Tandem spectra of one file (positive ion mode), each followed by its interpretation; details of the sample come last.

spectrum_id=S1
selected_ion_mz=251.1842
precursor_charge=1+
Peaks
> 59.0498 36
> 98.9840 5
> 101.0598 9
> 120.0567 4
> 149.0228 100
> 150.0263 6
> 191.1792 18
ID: Small ions: 59.0498 C3H7O+. Observed at 599 s.

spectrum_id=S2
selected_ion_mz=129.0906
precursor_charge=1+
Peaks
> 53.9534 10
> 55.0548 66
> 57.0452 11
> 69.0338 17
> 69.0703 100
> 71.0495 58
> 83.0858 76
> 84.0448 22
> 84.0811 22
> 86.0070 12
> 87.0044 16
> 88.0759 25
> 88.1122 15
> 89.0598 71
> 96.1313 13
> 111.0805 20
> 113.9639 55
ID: Losses from the precursor: H2O to 111.0805, CH2O2 to 83.0858, C2H4O2 to 69.0703. Small ions: 111.0805 C7H11O+, 89.0598 C4H9O2+, 88.0759 C4H10NO+, 84.0811 C5H10N+, 84.0448 C4H6NO+, 83.0858 C6H11+, 71.0495 C4H7O+, 69.0703 C5H9+, 69.0338 C4H5O+, 57.0452 C2H5N2+, 55.0548 C4H7+. Observed at 601 s.

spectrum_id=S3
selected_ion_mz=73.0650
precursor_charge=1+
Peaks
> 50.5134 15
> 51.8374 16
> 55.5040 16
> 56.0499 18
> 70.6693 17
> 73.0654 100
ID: Composition C4H9O+; not identified further. A better scan would help confirm this. Observed at 602 s.

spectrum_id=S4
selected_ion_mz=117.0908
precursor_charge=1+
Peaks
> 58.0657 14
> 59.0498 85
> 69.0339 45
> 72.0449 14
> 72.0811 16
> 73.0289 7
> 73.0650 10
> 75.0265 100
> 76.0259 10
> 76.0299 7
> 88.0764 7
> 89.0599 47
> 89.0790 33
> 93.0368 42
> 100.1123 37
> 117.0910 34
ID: Ion formula probably C6H13O2+. May be an in-source fragment. Much of the strong signal is not assigned to this ion. Observed at 602 s.

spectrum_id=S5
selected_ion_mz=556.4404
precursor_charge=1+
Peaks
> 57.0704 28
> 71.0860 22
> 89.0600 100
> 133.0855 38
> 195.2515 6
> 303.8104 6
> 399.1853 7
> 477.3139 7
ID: [M+NH4]+ of C28H58O9; a weak lead is Octaethylene glycol monododecyl ether, CCCCCCCCCCCCOCCOCCOCCOCCOCCOCCOCCOCCO or something close to it. Likely class: Organooxygen compounds. Observed at 603 s.
Assigned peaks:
  57.0704: C4H9+
  71.0860: C5H11+
  89.0600: C4H9O2+
  133.0855: C6H13O3+
Candidates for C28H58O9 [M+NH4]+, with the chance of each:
  0.68 Octaethylene glycol monododecyl ether, CCCCCCCCCCCCOCCOCCOCCOCCOCCOCCOCCOCCO
  0.32 something else

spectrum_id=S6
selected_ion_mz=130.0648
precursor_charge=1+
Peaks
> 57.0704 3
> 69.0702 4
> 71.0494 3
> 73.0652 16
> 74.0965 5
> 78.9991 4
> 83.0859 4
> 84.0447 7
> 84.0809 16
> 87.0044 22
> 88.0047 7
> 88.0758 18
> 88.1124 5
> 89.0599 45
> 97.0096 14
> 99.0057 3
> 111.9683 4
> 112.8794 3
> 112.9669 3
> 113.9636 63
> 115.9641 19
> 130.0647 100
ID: Ion formula probably C9H8N+. The call may need more than this one scan. Much of the strong signal is not assigned to this ion. Observed at 604 s.

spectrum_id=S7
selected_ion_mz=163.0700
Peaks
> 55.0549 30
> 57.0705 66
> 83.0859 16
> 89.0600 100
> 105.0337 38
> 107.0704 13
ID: Small ions: 107.0704 C4H11O3+, 89.0600 C4H9O2+. Observed at 604 s.

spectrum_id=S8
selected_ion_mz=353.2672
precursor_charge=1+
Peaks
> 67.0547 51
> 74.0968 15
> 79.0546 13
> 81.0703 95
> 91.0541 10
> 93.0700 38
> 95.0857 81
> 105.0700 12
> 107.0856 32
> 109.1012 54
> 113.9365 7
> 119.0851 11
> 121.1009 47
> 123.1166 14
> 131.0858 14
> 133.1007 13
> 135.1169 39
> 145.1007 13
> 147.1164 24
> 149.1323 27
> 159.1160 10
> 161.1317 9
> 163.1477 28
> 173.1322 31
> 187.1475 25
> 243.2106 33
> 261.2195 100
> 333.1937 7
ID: Composition C21H37O4+; not identified further. Observed at 604 s.
Assigned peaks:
  67.0547: C5H7+
  79.0546: C6H7+
  81.0703: C6H9+
  91.0541: C7H7+
  93.0700: C7H9+
  95.0857: C7H11+
  105.0700: C8H9+
  107.0856: C8H11+
  109.1012: C8H13+
  119.0851: C9H11+
  121.1009: C9H13+
  123.1166: C9H15+
  131.0858: C10H11+
  133.1007: C10H13+
  135.1169: C10H15+
  145.1007: C11H13+
  147.1164: C11H15+
  149.1323: C11H17+
  159.1160: C12H15+
  161.1317: C12H17+
  163.1477: C12H19+
  173.1322: C13H17+
  187.1475: C14H19+
  243.2106: C18H27+

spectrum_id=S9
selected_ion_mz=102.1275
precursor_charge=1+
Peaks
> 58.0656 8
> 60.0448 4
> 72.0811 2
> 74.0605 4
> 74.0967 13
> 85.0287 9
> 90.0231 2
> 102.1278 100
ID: [M+H]+ of C6H15N, probably Triethylamine, CCN(CC)CC. Likely class: Organonitrogen compounds. Observed at 605 s.
Assigned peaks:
  58.0656: C3H8N+ loss of C3H8
  72.0811: C4H10N+ loss of C2H6
  74.0967: C4H12N+ loss of C2H4
  102.1278: precursor
Candidates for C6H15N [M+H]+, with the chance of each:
  0.79 Triethylamine, CCN(CC)CC
  0.21 something else

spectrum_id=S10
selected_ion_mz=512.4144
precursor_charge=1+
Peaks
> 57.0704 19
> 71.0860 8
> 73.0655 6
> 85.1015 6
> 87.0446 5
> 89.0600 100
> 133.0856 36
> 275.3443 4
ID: [M+NH4]+ of C26H54O8; a weak lead is Dodecylheptaglycol, CCCCCCCCCCCCOCCOCCOCCOCCOCCOCCOCCO or something close to it. Observed at 606 s.
Assigned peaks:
  57.0704: C4H9+
  71.0860: C5H11+
  73.0655: C4H9O+
  85.1015: C6H13+
  87.0446: C4H7O2+
  89.0600: C4H9O2+
  133.0856: C6H13O3+
Candidates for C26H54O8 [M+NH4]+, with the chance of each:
  0.51 Dodecylheptaglycol, CCCCCCCCCCCCOCCOCCOCCOCCOCCOCCOCCO
  0.49 something else

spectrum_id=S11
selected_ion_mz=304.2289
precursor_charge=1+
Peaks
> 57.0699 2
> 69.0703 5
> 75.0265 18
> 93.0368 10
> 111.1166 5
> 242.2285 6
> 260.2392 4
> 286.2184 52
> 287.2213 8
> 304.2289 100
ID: Candidate ion formulas, none certain: C16H34NO2S+ (score 0.49, explains 81%). Losses from the precursor: H2O to 286.2184. Small ions: 111.1166 C8H15+, 69.0703 C5H9+. Observed at 607 s.

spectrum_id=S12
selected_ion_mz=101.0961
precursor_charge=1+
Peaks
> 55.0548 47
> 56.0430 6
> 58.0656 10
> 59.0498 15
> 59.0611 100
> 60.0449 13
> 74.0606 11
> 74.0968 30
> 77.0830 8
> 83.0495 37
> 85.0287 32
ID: C6H13O+; most likely C6H12O as [M+H]+. No structure assigned. Much of the strong signal is not assigned to this ion. Observed at 607 s.

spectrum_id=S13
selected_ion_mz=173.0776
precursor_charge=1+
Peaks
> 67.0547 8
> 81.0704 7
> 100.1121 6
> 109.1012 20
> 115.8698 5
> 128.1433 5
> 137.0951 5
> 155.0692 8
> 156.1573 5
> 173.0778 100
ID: Ion formula probably C6H14NaO4+. Observed at 608 s.

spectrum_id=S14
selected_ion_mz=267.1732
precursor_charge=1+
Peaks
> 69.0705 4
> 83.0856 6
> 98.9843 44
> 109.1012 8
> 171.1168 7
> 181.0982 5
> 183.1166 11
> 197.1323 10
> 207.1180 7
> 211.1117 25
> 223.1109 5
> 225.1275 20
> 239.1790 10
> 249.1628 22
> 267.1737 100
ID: Ion formula probably C19H23O+. Observed at 609 s.
Assigned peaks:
  69.0705: C5H9+
  83.0856: C6H11+
  109.1012: C8H13+
  171.1168: C13H15+ loss of C6H8O
  183.1166: C14H15+ loss of C5H8O
  197.1323: C15H17+ loss of C4H6O
  211.1117: C15H15O+ loss of C4H8
  223.1109: C16H15O+ loss of C3H8
  225.1275: C16H17O+ loss of C3H6
  239.1790: C18H23+ loss of CO
  249.1628: C19H21+ loss of H2O
  267.1737: precursor

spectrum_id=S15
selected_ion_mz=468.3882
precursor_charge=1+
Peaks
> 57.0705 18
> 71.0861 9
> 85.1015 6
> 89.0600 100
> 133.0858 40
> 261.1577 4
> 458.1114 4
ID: [M+NH4]+ of C24H50O7; a weak lead is Hexaethylene glycol monododecyl ether, CCCCCCCCCCCCOCCOCCOCCOCCOCCOCCO or something close to it. Likely class: Organooxygen compounds. Observed at 609 s.
Assigned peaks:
  57.0705: C4H9+
  71.0861: C5H11+
  85.1015: C6H13+
Candidates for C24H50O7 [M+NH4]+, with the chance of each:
  0.59 Hexaethylene glycol monododecyl ether, CCCCCCCCCCCCOCCOCCOCCOCCOCCOCCO
  0.41 something else

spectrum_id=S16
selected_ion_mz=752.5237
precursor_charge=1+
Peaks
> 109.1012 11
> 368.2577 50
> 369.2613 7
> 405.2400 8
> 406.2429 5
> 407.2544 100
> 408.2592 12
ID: Candidate ion formulas, none certain: C42H75NO8P+ (score 0.11, explains 100%). Small ions: 109.1012 C8H13+. Observed at 610 s.

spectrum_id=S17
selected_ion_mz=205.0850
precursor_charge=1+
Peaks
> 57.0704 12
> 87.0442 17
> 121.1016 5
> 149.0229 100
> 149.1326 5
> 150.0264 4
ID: Tentatively Monobutyl phthalate, CCCCOC(=O)c1ccccc1C(=O)O (C12H14O4, [M+H-H2O]+). Observed at 611 s.
Assigned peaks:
  57.0704: C4H9+
  87.0442: C4H7O2+
  121.1016: C9H13+ loss of C3O3
  149.0229: C8H5O3+ loss of C4H8
Candidates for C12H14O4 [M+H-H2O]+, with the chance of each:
  0.65 Monobutyl phthalate, CCCCOC(=O)c1ccccc1C(=O)O
  0.35 something else

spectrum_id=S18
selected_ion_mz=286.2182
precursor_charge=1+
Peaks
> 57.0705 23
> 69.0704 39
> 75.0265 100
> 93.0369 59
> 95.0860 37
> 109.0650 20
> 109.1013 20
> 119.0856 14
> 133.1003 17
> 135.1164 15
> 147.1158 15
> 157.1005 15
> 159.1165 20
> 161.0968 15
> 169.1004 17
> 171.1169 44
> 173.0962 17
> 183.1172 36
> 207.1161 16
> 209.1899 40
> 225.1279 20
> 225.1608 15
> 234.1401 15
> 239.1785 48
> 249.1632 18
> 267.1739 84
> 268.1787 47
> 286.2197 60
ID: Small ions: 171.1169 C13H15+, 119.0856 C9H11+, 109.1013 C8H13+, 109.0650 C7H9O+, 95.0860 C7H11+, 69.0704 C5H9+, 57.0705 C4H9+. Observed at 611 s.

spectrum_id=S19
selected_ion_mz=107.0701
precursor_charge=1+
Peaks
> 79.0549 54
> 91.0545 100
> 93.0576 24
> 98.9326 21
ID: Composition C4H11O3+; not identified further. A better scan would help confirm this. Much of the strong signal is not assigned to this ion. Observed at 612 s.

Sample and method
Organisms in the study include: Bacteria, Fungi
MS platform: Q Exactive Plus
Setting: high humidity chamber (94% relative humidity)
Material: building material coupon swab
Study: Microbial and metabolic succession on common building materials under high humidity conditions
